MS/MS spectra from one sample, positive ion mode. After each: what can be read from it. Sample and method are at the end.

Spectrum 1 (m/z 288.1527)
279.093[56] 270.103[9] 252.135[12][C12H18N3O3+ loss of 2 H2O] 252.123[12] 234.128[8] 226.117[27][C10H16N3O3+ loss of C2H6O2] 204.109[7] 201.053[22] 168.113[91][C8H14N3O+] 159.117[34] 158.115[36] 149.033[19][C7H5N2O2+] 149.022[71][C8H5O3+] 145.108[12] 144.101[100][C7H14NO2+] 126.102[25][C6H12N3+] 118.088[11] 112.085[11][C5H10N3+] 109.074[45][C6H9N2+] 99.047[10] 98.975[19] 97.077[20][C5H9N2+] 95.060[25][C5H7N2+] 68.047[13] 58.064[8][C3H8N+]
What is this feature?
Ion C12H22N3O5+, likely [M+H]+ of C12H21N3O5; structure open. A better scan would help confirm this. (p = 0.90). Elutes at 4.5 min.
Ranked candidates for C12H21N3O5 [M+H]+: CN(CCc1c[nH]cn1)C(C=O)C(O)C(O)C(O)CO (in silico) (0.13); other (0.87)

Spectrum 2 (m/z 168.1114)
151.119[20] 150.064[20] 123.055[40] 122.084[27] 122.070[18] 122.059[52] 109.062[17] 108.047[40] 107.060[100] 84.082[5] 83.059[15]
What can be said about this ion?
Neutral losses: C2H7N to 123.055, C2H6O to 122.070. Fragments with one fitting formula: 84.082 C5H10N+. Formula: undetermined. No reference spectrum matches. Elutes at 4.5 min.

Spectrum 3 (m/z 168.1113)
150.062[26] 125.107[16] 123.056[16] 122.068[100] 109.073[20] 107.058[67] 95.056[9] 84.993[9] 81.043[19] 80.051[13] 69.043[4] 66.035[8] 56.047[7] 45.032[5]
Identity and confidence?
Neutral losses: HNCO to 125.107. Fragments with one fitting formula: 56.047 C3H6N+. Formula: undetermined. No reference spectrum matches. Elutes at 4.5 min.

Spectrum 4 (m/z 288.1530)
252.134[18][C12H18N3O3+ loss of 2 H2O] 209.079[5] 204.115[29][C11H14N3O+ loss of CH8O4] 188.125[4] 187.026[9] 168.111[67][C8H14N3O+] 159.118[12] 158.119[6][C8H16NO2+] 150.104[4] 145.115[14] 144.100[100][C7H14NO2+] 130.097[8][C5H12N3O+] 126.107[4] 126.101[11][C6H12N3+] 124.089[24] 122.072[4] 113.090[3] 112.085[10][C5H10N3+] 109.074[63][C6H9N2+] 99.085[3] 98.972[13] 97.074[24][C5H9N2+] 81.031[4] 70.067[12]
Best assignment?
Ion C12H22N3O5+, likely [M+H]+ of C12H21N3O5; structure open. A better scan would help confirm this. (p = 0.91). Elutes at 4.5 min.
Ranked candidates for C12H21N3O5 [M+H]+: CN(CCc1c[nH]cn1)C(C=O)C(O)C(O)C(O)CO (in silico) (0.13); other (0.87)

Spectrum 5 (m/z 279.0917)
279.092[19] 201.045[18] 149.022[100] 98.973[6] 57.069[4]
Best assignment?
Ion formula C18H16OP+; adduct and structure open. A better scan would help confirm this. Some main peaks are unassigned, so the spectrum may be mixed. Elutes at 4.4 min.

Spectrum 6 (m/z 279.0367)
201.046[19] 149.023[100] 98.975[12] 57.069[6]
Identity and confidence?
Neutral losses: C6H12O6 to 98.975. Fragments with one fitting formula: 57.069 C4H9+. Formula: undetermined. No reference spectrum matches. Elutes at 4.5 min.

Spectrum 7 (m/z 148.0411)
120.010[5][C3H6NO2S+ loss of C2H4] 101.999[7][C3H4NOS+ loss of C2H6O] 88.017[12] 84.079[29][C5H10N+ loss of O2S] 74.004[100] 70.064[61][C4H8N+ loss of CH2O2S] 61.028[6][C2H5O2+ loss of C3H5NS] 60.079[5][C3H10N+ loss of C2O2S] 56.048[4] 46.994[13][CH3S+] 43.016[4][C2H3O+]
Identity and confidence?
Ion C5H10NO2S+, likely [M+H]+ of C5H9NO2S; structure open. Likely class: Carboxylic acids and derivatives. (p = 0.89). Elutes at 4.4 min.

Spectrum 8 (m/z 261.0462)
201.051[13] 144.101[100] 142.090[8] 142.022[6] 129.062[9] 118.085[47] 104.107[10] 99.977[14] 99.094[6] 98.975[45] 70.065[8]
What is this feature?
Ion formula C7H14KN2O6+; adduct and structure open. This ion alone may not settle the call. Some main peaks are unassigned, so the spectrum may be mixed. Elutes at 4.5 min.

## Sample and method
Preparation in this study: UPLC-QTOF-MS of vinegar, positive mode.
Study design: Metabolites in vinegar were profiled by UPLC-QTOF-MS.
Run type: pooled QC
Method: positive mode UPLC-QTOF
Title: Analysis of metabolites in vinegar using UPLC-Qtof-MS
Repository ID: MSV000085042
